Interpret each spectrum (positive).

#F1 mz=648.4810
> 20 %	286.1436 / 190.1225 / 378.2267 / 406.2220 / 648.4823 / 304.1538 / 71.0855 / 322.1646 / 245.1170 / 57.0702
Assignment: Formula candidates: C38H66NO7+ (score 0.33, explains 100%). Fragments with one fitting formula: 71.0855 C5H11+, 57.0702 C4H9+. Retention time: 607 s.

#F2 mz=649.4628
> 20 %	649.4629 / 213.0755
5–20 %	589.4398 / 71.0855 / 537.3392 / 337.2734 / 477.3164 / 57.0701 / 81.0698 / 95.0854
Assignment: Ion C36H66NaO8+, likely [M+Na]+ of C36H66O8; structure open. Likely class: Carboxylic acids and derivatives. A better scan would help confirm this. Retention time: 617 s.
Annotated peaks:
57.0701 C4H9+
71.0855 C5H11+
81.0698 C6H9+
95.0854 C7H11+
213.0755 C10H13O5+
337.2734 C21H37O3+
537.3392 C28H50NaO8+
649.4629 C36H66NaO8+ (precursor)

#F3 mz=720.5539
> 20 %	720.5544
5–20 %	69.0699 / 83.0855 / 124.0758
≤ 5 %	95.0855 / 81.0698 / 57.0701 / 266.2478 / 466.3324 / 93.0702
Assignment: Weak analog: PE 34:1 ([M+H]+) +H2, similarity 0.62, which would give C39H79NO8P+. Formula candidates: C46H74NO5+ (score 0.44, explains 100%). Fragments with one fitting formula: 124.0758 C7H10NO+, 95.0855 C7H11+, 93.0702 C7H9+, 83.0855 C6H11+, 81.0698 C6H9+, 69.0699 C5H9+, 57.0701 C4H9+. Retention time: 663 s.

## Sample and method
Source: Alternaria
Instrument: Q Exactive
Method: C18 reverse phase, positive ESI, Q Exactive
Extract: ethyl acetate
Material: fungal culture extract
Time: 3 weeks
Project: Chemical and Genetic Fungal Diversity
